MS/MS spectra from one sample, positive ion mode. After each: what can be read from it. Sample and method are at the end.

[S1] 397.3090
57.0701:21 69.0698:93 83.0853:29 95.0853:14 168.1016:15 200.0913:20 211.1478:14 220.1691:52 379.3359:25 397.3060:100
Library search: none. Formula: undetermined. Low-mass fragments fit 95.0853 C7H11+, 83.0853 C6H11+, 69.0698 C5H9+, 57.0701 C4H9+. It comes off at 548 s.

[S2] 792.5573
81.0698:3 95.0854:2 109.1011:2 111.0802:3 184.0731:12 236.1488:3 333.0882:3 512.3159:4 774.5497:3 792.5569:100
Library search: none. Formula: undetermined. Mass differences fit H2O to 774.5497. Low-mass fragments fit 111.0802 C7H11O+, 109.1011 C8H13+, 95.0854 C7H11+, 81.0698 C6H9+. It comes off at 545 s.

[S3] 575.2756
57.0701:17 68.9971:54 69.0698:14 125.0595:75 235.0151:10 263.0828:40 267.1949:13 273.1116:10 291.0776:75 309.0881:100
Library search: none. Ranked ion formulas (unconfirmed): C31H44O8P+ (97% of fragment height). Low-mass fragments fit 125.0595 C7H9O2+, 69.0698 C5H9+, 57.0701 C4H9+. It comes off at 540 s.

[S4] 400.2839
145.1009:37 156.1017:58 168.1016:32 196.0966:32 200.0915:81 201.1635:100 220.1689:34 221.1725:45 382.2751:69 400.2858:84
Likely formula C25H37NO3 ([M+H]+, ion C25H38NO3+). (p = 0.89). It comes off at 550 s.
Candidates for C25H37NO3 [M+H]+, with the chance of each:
CC=C(C)C1C(C)=CC2CCCC(C)C2C1C(=O)C1=C(O)C(C(C)C)N(C)C1=O 0.30
CC=C(C)C1C(C)=CC2CCCC(C)C2C1C(O)=C1C(=O)NC(C(C)CC)C1=O (in silico) 0.04
other 0.66
Annotated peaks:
145.1009 = C11H13+
156.1017 = C8H14NO2+
168.1016 = C9H14NO2+
196.0966 = C10H14NO3+
201.1635 = C15H21+
220.1689 = C14H22NO+
382.2751 = C25H36NO2+
400.2858 = C25H38NO3+ precursor

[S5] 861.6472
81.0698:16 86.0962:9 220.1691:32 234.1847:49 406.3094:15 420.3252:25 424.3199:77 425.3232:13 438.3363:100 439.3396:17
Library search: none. Formula: undetermined. Low-mass fragments fit 86.0962 C5H12N+, 81.0698 C6H9+. It comes off at 525 s.

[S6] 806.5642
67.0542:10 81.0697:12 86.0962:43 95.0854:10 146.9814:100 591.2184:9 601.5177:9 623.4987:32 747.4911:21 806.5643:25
Likely formula C44H82NO8P ([M+Na]+, ion C44H82NNaO8P+). Likely class: Glycerophospholipids. (p = 0.83). It comes off at 541 s.
Annotated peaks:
67.0542 = C5H7+
81.0697 = C6H9+
86.0962 = C5H12N+
95.0854 = C7H11+
146.9814 = C2H5NaO4P+
747.4911 = C41H73NaO8P+
806.5643 = C44H82NNaO8P+ precursor

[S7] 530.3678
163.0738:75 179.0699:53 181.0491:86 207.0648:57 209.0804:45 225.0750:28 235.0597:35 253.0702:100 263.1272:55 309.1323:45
Likely formula C28H48O8 ([M+NH4]+, ion C28H52NO8+). (p = 0.86). It comes off at 524 s.
Annotated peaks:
179.0699 = C10H11O3+
181.0491 = C9H9O4+
207.0648 = C11H11O4+
209.0804 = C11H13O4+
225.0750 = C11H13O5+
235.0597 = C12H11O5+
253.0702 = C12H13O6+
263.1272 = C15H19O4+

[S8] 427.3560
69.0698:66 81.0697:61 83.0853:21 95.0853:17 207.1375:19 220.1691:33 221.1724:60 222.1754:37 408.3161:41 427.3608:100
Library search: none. Formula: undetermined. Low-mass fragments fit 95.0853 C7H11+, 83.0853 C6H11+, 81.0697 C6H9+, 69.0698 C5H9+. It comes off at 529 s.

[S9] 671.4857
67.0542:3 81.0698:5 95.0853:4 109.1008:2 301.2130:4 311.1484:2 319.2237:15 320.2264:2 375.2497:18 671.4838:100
Tentative composition C39H68NaO7+. It comes off at 531 s.
Annotated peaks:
67.0542 = C5H7+
81.0698 = C6H9+
95.0853 = C7H11+
109.1008 = C8H13+
301.2130 = C18H30NaO2+
311.1484 = C16H23O6+
319.2237 = C18H32NaO3+
375.2497 = C21H36NaO4+
671.4838 = C39H68NaO7+ precursor

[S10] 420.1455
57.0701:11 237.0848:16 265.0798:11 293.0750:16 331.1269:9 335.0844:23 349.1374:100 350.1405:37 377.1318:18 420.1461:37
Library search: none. Formula: undetermined. Low-mass fragments fit 57.0701 C4H9+. It comes off at 528 s.

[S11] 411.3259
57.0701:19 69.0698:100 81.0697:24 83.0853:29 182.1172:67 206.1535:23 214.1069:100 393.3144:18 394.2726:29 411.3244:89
Ion formula C28H43O2+; adduct and structure open. This scan alone may not settle the call. (p = 0.92). It comes off at 533 s.
Annotated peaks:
57.0701 = C4H9+
69.0698 = C5H9+
81.0697 = C6H9+
83.0853 = C6H11+
393.3144 = C28H41O+
411.3244 = C28H43O2+ precursor

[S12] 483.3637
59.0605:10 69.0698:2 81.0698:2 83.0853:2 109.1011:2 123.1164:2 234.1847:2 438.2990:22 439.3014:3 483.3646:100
Tentative composition C26H52NaO6+. This ion alone may not settle the call. It comes off at 545 s.

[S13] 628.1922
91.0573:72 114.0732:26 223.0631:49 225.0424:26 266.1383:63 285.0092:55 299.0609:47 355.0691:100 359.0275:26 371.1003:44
Likely siloxane background ion. (p = 0.95). It comes off at 544 s.

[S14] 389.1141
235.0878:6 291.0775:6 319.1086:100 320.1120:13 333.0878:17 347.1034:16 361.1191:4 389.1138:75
Likely metal adduct ion. (p = 0.74). It comes off at 541 s.

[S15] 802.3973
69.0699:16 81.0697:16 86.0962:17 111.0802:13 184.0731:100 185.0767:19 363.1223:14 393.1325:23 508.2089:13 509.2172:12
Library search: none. Formula: undetermined. Low-mass fragments fit 111.0802 C7H11O+, 86.0962 C5H12N+, 81.0697 C6H9+, 69.0699 C5H9+. It comes off at 528 s.

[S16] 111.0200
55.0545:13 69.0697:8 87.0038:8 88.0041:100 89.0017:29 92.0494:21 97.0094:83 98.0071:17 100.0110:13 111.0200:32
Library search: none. Formula: undetermined. It comes off at 525 s.

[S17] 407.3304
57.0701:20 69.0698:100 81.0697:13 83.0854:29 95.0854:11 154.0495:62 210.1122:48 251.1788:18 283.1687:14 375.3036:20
Tentative composition C29H43O+. (p = 0.59). It comes off at 546 s.
Candidates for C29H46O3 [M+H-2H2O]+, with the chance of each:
COC1C=C2C(=CCC3(C)C2CCC3C(C)C=CC(C)C(C)C)C2(C)CCC(O)CC12O 0.17
other 0.83
Annotated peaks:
57.0701 = C4H9+
69.0698 = C5H9+
81.0697 = C6H9+
83.0854 = C6H11+
95.0854 = C7H11+
251.1788 = C19H23+
375.3036 = C28H39+

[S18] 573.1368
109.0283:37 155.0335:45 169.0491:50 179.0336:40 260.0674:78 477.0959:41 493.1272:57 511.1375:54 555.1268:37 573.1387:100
Likely Xanthoquinodin A1, COC(=O)C12Oc3cc4c(c(O)c3C(O)=C1C(=O)CCC2O)C1C=CC2(C4)C(=O)c3cc(C)cc(O)c3C(O)=C2C1=O or a close isomer (C31H24O11, [M+H]+). (p = 0.83). It comes off at 526 s.
Candidates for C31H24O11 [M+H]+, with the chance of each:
Xanthoquinodin A1, COC(=O)C12Oc3cc4c(c(O)c3C(O)=C1C(=O)CCC2O)C1C=CC2(C4)C(=O)c3cc(C)cc(O)c3C(O)=C2C1=O 0.32
Xanthoquinodin B9, COC(=O)C12Oc3c(c(O)cc4c3C3C=CC5(C4)C(=O)c4cc(C)cc(O)c4C(O)=C5C3=O)C(O)=C1C(=O)CCC2O 0.05
other 0.63
Annotated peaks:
109.0283 = C6H5O2+
155.0335 = C7H7O4+
169.0491 = C8H9O4+
179.0336 = C9H7O4+
260.0674 = C14H12O5+•
477.0959 = C29H17O7+
493.1272 = C30H21O7+
511.1375 = C30H23O8+
555.1268 = C31H23O10+
573.1387 = C31H25O11+ precursor

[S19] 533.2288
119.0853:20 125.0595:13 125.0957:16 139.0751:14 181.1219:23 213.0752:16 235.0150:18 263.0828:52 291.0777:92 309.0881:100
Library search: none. Formula: undetermined. Low-mass fragments fit 125.0957 C8H13O+, 125.0595 C7H9O2+, 119.0853 C9H11+. It comes off at 528 s.

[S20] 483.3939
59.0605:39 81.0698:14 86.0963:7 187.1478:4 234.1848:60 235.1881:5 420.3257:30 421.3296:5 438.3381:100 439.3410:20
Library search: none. Formula: undetermined. Low-mass fragments fit 86.0963 C5H12N+, 81.0698 C6H9+, 59.0605 C2H7N2+. It comes off at 525 s.

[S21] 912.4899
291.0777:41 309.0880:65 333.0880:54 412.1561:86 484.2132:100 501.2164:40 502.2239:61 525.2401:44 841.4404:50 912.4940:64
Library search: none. Formula: undetermined. It comes off at 528 s.

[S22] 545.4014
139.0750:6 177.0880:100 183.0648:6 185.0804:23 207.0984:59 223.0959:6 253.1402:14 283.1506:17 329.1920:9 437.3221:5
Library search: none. Ranked ion formulas (unconfirmed): C28H58NaO8+ (90% of fragment height). It comes off at 536 s.

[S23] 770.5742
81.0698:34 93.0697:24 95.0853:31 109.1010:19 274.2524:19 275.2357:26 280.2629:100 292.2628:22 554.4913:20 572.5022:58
A weak lead: HexCer 37:3;O4, C43H79NO10, [M+H]+. (p = 0.81). It comes off at 542 s.
Annotated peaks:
81.0698 = C6H9+
93.0697 = C7H9+
95.0853 = C7H11+
109.1010 = C8H13+
274.2524 = C19H32N+
275.2357 = C19H31O+
280.2629 = C18H34NO+
292.2628 = C19H34NO+
572.5022 = C37H66NO3+

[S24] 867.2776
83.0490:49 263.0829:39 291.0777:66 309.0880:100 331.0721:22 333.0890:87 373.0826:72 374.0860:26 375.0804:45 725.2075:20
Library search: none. Formula: undetermined. Low-mass fragments fit 83.0490 C5H7O+. It comes off at 535 s.

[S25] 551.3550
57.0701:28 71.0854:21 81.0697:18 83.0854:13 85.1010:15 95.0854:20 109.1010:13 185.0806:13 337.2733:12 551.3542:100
Likely formula C29H52O8 ([M+Na]+, ion C29H52NaO8+). This scan alone may not settle the call. (p = 0.84). It comes off at 539 s.
Candidates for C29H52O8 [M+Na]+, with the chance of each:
CCCCCCC(C)(C)c1ccc(OCCOCCOCCOCCOCCOCCOCCO)cc1 0.13
other 0.87
Annotated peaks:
57.0701 = C4H9+
71.0854 = C5H11+
81.0697 = C6H9+
83.0854 = C6H11+
85.1010 = C6H13+
95.0854 = C7H11+
109.1010 = C8H13+
185.0806 = C9H13O4+
337.2733 = C21H37O3+
551.3542 = C29H52NaO8+ precursor

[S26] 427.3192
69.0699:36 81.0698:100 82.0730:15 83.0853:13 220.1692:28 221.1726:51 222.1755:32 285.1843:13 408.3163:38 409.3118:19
Tentative composition C28H43O3+. It comes off at 523 s.

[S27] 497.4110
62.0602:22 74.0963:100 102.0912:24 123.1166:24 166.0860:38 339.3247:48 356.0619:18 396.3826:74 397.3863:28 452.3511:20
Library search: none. Formula: undetermined. Low-mass fragments fit 123.1166 C9H15+, 102.0912 C5H12NO+, 74.0963 C4H12N+, 62.0602 C2H8NO+. It comes off at 532 s.

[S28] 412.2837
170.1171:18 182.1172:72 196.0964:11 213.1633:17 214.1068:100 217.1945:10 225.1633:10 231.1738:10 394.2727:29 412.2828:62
Ion formula C26H38NO3+; adduct and structure open. Likely class: Prenol lipids. (p = 0.99). It comes off at 543 s.
Annotated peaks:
170.1171 = C9H16NO2+
182.1172 = C10H16NO2+
196.0964 = C10H14NO3+
213.1633 = C16H21+
217.1945 = C16H25+
225.1633 = C17H21+
231.1738 = C16H23O+
394.2727 = C26H36NO2+
412.2828 = C26H38NO3+ precursor

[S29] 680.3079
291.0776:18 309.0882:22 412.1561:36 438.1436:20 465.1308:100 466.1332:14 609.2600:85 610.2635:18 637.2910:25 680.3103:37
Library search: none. Ranked ion formulas (unconfirmed): C34H50NO11S+ (95% of fragment height). It comes off at 537 s.

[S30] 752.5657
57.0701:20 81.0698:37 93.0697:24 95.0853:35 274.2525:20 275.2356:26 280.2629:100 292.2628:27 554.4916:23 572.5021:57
Probably HexCer 37:4;O3, C43H77NO9, as [M+H]+. (p = 0.75). It comes off at 542 s.
Annotated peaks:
57.0701 = C4H9+
81.0698 = C6H9+
93.0697 = C7H9+
95.0853 = C7H11+
274.2525 = C19H32N+
275.2356 = C19H31O+
280.2629 = C18H34NO+
292.2628 = C19H34NO+
554.4916 = C37H64NO2+
572.5021 = C37H66NO3+

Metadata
Source: Alternaria
Acquired on: Q Exactive
Sample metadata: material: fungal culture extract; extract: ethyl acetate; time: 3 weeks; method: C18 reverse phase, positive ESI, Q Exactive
Project: Chemical and Genetic Fungal Diversity
Keywords: LCMS, ALTERNARIA
